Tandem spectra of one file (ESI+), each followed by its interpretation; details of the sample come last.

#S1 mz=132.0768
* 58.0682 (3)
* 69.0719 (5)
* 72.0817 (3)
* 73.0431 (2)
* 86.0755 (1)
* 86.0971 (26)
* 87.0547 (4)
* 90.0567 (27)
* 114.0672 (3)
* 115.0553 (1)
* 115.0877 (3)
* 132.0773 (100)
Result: The ion is C4H10N3O2+. This scan alone may not settle the call. Observed at 0.4 min.

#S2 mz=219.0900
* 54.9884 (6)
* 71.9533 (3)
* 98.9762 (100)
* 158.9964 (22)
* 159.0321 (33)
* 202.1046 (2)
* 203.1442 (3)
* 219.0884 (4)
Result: Reads as metal adduct ion. Estimated probability 0.71. Observed at 0.1 min.

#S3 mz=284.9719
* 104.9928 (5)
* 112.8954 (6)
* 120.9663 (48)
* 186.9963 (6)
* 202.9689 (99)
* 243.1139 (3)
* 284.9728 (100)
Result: Reads as inorganic or metal-containing ion. Estimated probability 0.80. Observed at 0.4 min.

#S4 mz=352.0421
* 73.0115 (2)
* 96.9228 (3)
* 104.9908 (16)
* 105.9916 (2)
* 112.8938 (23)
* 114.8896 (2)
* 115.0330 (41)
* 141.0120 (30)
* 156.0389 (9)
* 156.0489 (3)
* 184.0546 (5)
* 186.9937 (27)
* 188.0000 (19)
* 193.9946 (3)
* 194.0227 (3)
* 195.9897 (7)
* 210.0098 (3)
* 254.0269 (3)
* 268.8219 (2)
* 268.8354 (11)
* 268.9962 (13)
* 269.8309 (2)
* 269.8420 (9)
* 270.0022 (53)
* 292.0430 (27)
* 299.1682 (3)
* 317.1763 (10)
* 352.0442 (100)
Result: Tentatively Meloxicam, Cc1cnc(NC(=O)C2=C(O)c3ccccc3S(=O)(=O)N2C)s1 (C14H13N3O4S2, [M+H]+). Estimated probability 0.68. Observed at 0.4 min.
Fragment ions: 115.0330 C4H7N2S+ | 141.0120 C5H5N2OS+ | 184.0546 C7H10N3OS+ | 186.9937 C6H5NO4S+• | 188.0000 C6H6NO4S+ | 193.9946 C5H8NO3S2+ | 270.0022 C11H10O4S2+• | 352.0442 precursor
Candidates for C14H13N3O4S2 [M+H]+, with the chance of each: Meloxicam, Cc1cnc(NC(=O)C2=C(O)c3ccccc3S(=O)(=O)N2C)s1, p=0.68 | Cc1csc(NC(=O)C2=C(O)c3ccccc3S(=O)(=O)N2C)n1, p=0.03 | something else, p=0.29

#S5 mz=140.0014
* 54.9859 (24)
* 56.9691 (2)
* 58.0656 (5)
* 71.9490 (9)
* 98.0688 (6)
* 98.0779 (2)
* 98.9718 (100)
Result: Reads as inorganic or metal-containing ion. Estimated probability 0.80. Observed at 0.1 min.

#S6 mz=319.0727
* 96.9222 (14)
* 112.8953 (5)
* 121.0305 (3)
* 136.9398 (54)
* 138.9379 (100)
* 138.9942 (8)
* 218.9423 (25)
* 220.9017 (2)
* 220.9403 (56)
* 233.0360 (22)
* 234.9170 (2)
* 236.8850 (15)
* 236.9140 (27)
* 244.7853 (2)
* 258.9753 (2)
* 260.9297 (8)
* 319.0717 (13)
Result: The ion is C17H16ClO4+. Some main peaks are unassigned, so the spectrum may be mixed. Observed at 0.4 min.

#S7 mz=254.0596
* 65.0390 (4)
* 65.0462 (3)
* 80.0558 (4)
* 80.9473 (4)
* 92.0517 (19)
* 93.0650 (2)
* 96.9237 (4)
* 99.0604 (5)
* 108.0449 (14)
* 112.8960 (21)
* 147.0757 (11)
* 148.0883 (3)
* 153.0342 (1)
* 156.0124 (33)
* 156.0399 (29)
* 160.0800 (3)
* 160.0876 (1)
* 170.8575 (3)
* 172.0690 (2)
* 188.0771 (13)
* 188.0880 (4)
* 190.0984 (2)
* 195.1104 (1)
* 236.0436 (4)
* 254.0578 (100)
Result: Ion C10H12N3O3S+, likely [M+H]+ of C10H11N3O3S; structure open. Observed at 0.4 min.

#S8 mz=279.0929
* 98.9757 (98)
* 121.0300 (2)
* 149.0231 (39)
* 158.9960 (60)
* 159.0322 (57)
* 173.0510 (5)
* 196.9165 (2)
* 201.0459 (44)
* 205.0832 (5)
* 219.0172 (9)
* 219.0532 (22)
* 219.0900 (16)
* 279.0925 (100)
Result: The ion is C18H16OP+. Some main peaks are unassigned, so the spectrum may be mixed. Observed at 0.1 min.

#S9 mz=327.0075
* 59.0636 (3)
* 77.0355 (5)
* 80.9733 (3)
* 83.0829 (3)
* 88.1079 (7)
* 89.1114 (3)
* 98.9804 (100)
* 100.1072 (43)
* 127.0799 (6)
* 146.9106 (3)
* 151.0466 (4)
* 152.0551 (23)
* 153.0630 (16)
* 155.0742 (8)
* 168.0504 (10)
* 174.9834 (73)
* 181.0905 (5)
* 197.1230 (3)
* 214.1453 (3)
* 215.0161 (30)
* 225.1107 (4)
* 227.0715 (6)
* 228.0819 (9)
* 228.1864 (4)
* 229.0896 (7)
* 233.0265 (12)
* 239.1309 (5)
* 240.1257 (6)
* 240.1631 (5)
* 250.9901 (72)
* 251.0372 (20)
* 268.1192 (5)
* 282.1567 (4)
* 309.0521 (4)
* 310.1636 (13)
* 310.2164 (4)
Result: The ion is C9H19Cl3O4P+. This scan alone may not settle the call. Observed at 0.1 min.

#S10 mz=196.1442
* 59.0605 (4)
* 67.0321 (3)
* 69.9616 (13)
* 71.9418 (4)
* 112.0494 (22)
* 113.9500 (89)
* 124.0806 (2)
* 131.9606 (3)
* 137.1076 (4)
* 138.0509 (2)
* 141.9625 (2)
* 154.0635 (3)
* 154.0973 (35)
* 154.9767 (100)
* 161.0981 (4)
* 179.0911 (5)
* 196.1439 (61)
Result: Tentative composition C10H18N3O+. This ion alone may not settle the call. Some main peaks are unassigned, so the spectrum may be mixed. Observed at 0.1 min.

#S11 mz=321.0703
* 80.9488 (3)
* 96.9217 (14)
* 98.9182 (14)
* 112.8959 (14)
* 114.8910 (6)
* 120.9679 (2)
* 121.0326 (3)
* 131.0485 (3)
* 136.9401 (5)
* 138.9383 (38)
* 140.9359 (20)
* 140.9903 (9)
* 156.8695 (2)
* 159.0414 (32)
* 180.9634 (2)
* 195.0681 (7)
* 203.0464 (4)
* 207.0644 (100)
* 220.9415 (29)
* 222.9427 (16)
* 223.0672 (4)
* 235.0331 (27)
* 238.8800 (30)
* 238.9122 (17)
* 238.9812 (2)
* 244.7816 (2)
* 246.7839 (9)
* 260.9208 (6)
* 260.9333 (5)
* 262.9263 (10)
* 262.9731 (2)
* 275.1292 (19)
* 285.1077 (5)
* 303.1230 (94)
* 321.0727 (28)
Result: Tentative composition C17H16ClO4+. The selected precursor is its M+2 isotope peak. Observed at 0.4 min.

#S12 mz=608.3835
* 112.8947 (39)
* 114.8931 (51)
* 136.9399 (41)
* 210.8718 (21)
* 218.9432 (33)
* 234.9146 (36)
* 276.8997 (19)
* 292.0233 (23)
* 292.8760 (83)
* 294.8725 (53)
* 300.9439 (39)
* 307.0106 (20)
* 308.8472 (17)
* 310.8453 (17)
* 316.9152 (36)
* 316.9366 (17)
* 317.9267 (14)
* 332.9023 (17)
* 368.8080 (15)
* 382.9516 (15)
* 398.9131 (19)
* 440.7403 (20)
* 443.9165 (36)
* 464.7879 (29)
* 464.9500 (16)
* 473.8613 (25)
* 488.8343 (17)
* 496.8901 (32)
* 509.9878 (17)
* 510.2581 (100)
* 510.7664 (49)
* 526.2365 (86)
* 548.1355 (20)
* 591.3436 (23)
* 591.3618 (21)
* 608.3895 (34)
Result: Tentative composition C26H58NO14+. This scan alone may not settle the call. Observed at 0.4 min.

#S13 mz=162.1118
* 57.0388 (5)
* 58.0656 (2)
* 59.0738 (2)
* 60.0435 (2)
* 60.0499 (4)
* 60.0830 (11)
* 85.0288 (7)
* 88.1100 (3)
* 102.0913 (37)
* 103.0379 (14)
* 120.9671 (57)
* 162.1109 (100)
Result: The ion is C7H16NO3+. Observed at 0.4 min.

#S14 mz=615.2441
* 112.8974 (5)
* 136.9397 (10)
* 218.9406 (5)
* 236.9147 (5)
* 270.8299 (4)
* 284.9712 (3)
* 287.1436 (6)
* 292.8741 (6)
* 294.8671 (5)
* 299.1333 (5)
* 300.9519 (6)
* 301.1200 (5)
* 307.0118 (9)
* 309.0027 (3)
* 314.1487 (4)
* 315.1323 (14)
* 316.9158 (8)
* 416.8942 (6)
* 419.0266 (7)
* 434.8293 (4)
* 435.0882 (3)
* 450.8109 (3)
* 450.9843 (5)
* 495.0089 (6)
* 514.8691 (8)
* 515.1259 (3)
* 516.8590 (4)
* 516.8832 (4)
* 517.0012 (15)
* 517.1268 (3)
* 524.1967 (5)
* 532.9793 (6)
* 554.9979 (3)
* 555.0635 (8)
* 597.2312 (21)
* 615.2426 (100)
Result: Tentative composition C33H35N4O8+. Observed at 0.4 min.

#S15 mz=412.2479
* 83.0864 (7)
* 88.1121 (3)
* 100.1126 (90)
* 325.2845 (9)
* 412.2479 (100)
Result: Ranked ion formulas (unconfirmed): C25H34NO4+ 0.89. If right, neutral C25H33NO4, [M+H]+. If C25H34NO4+: fragment formulas: 100.1126 C6H14N+, 83.0864 C6H11+. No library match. Observed at 0.2 min.

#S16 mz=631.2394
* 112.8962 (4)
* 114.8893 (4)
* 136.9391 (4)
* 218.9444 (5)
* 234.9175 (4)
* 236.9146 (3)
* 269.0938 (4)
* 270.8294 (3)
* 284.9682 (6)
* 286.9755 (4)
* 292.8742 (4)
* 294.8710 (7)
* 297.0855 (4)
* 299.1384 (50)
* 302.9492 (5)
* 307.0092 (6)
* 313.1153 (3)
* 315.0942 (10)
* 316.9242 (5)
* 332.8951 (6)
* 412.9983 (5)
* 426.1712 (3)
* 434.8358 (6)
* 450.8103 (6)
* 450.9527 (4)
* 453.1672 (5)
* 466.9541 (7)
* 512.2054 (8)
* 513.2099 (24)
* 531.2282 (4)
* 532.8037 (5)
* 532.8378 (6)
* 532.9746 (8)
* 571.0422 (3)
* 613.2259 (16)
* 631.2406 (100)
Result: Tentative composition C33H35N4O9+. Estimated probability 0.65. Observed at 0.4 min.
Fragment ions: 297.0855 C16H13N2O4+ | 299.1384 C17H19N2O3+ | 315.0942 C11H15N4O7+ | 426.1712 C27H24NO4+ | 613.2259 C33H33N4O8+ | 631.2406 precursor

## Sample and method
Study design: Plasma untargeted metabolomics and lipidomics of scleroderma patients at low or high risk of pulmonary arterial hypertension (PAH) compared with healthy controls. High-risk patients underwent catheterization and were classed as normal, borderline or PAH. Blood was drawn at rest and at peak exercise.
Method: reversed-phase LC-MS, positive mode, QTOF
Run type: pooled QC
Data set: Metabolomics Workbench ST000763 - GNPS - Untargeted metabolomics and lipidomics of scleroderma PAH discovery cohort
